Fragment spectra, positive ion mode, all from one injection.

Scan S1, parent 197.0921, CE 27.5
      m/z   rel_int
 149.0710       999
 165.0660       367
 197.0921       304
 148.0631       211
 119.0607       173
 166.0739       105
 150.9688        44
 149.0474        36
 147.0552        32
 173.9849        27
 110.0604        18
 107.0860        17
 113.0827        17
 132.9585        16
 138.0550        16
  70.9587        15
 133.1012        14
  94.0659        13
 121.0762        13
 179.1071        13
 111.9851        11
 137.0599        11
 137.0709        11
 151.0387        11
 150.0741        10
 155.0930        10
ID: C9H13N2O3+; most likely C9H12N2O3 as [M+H]+. No structure assigned.
Ranked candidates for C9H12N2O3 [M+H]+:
0.41 CON=Cc1c(CO)cnc(C)c1O
0.59 none of these
Fragment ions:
197.0921 = precursor
166.0739 = C8H10N2O2+•
165.0660 = C8H9N2O2+
149.0710 = C8H9N2O+
148.0631 = C8H8N2O+•
119.0607 = C7H7N2+

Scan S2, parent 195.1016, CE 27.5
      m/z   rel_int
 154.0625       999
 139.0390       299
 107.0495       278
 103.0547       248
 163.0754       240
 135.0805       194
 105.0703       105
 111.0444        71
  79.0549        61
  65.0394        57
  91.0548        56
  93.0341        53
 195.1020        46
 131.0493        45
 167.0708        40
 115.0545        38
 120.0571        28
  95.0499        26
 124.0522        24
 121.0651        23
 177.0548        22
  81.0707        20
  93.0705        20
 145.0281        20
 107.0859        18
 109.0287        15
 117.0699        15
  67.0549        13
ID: Ion formula C11H15O3+; adduct and structure open. Likely class: Phenols.
Fragment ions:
195.1020 = precursor
167.0708 = C9H11O3+
163.0754 = C10H11O2+
154.0625 = C8H10O3+•
139.0390 = C7H7O3+
135.0805 = C9H11O+
131.0493 = C9H7O+
111.0444 = C6H7O2+
107.0495 = C7H7O+
105.0703 = C8H9+
103.0547 = C8H7+
93.0341 = C6H5O+
91.0548 = C7H7+
79.0549 = C6H7+
65.0394 = C5H5+

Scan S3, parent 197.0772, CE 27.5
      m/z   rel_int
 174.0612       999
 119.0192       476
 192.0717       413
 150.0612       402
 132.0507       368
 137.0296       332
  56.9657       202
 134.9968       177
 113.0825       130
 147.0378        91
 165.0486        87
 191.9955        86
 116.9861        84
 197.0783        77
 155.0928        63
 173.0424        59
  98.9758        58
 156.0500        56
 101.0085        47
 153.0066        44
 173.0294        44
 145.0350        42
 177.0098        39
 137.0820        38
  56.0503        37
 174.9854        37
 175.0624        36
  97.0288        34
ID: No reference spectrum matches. Formula: undetermined. Small ions: 113.0825 C4H9N4+.

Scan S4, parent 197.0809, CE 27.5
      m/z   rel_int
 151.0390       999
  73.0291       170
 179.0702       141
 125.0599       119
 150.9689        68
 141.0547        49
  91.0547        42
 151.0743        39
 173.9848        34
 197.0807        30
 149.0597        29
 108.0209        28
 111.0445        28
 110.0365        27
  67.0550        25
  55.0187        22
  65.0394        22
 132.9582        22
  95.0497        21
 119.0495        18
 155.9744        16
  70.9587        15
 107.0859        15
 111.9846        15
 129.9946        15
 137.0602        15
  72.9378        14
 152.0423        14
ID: [M+H]+ of C10H12O4; best candidate, uncertain: beta-Hydroxypropiovanillone, COc1cc(C(=O)CCO)ccc1O. Likely class: Organooxygen compounds.
Ranked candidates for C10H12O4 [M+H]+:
0.62 beta-Hydroxypropiovanillone, COc1cc(C(=O)CCO)ccc1O
0.38 none of these
Fragment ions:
197.0807 = precursor
179.0702 = C10H11O3+
151.0390 = C8H7O3+
141.0547 = C7H9O3+
125.0599 = C7H9O2+
91.0547 = C7H7+
73.0291 = C3H5O2+

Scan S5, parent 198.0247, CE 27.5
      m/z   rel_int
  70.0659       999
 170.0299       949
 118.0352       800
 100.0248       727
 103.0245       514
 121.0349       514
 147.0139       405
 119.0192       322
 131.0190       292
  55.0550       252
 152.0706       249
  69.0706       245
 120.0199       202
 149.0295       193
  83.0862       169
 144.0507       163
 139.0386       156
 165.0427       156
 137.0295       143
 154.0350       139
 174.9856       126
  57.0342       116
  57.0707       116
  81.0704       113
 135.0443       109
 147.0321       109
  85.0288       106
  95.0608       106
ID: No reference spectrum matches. Formula: undetermined. Precursor loses CO to 170.0299, CO2 to 154.0350.

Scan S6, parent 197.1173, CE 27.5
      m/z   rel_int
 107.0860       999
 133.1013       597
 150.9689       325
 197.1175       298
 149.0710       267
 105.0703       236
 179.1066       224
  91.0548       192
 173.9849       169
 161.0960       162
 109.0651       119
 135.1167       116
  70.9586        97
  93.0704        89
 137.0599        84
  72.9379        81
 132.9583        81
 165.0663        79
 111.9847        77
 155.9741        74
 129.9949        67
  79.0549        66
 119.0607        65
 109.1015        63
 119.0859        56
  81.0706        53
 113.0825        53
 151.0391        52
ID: [M+H]+ of C11H16O3, probably Loliolide, CC1(C)CC(O)CC2(C)OC(=O)C=C12.
Ranked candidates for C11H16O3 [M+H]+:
0.71 Loliolide, CC1(C)CC(O)CC2(C)OC(=O)C=C12
0.05 CC1C2CC(C1CO)C1C(=O)OCC21
0.24 none of these
Fragment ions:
197.1175 = precursor
179.1066 = C11H15O2+
161.0960 = C11H13O+
137.0599 = C8H9O2+
135.1167 = C10H15+
133.1013 = C10H13+
119.0859 = C9H11+
109.1015 = C8H13+
109.0651 = C7H9O+
107.0860 = C8H11+
105.0703 = C8H9+
93.0704 = C7H9+
91.0548 = C7H7+
81.0706 = C6H9+
79.0549 = C6H7+

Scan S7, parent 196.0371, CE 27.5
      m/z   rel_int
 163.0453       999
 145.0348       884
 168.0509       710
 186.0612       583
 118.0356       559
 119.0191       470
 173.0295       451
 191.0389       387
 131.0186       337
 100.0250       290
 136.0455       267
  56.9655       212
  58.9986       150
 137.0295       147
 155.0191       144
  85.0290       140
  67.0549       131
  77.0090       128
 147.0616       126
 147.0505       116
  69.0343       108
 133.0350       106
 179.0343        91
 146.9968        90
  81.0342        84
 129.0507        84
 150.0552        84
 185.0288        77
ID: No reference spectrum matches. Formula: undetermined. Small ions: 85.0290 C4H5O2+.

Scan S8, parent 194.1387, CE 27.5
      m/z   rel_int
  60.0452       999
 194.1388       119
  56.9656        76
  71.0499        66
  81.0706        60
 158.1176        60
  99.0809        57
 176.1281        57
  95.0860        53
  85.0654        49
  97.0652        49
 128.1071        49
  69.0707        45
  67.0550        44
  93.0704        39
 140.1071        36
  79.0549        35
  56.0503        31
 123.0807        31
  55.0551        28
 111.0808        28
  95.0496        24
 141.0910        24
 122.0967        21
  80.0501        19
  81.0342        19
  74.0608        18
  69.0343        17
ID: Tentatively the lipid SPB 8:0;O4 (C8H19NO4, [M+H]+).
Fragment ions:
194.1388 = precursor
176.1281 = C8H18NO3+
158.1176 = C8H16NO2+
128.1071 = C7H14NO+
99.0809 = C6H11O+
97.0652 = C6H9O+
95.0860 = C7H11+
85.0654 = C5H9O+
81.0706 = C6H9+
71.0499 = C4H7O+
69.0707 = C5H9+
67.0550 = C5H7+
60.0452 = C2H6NO+

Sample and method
Study organism: Indigofera bungeana
Mass spectrometer: Q Exactive
Study: Reference metabolome of Indigofera bungeana, several tissues, redundant spectra removed
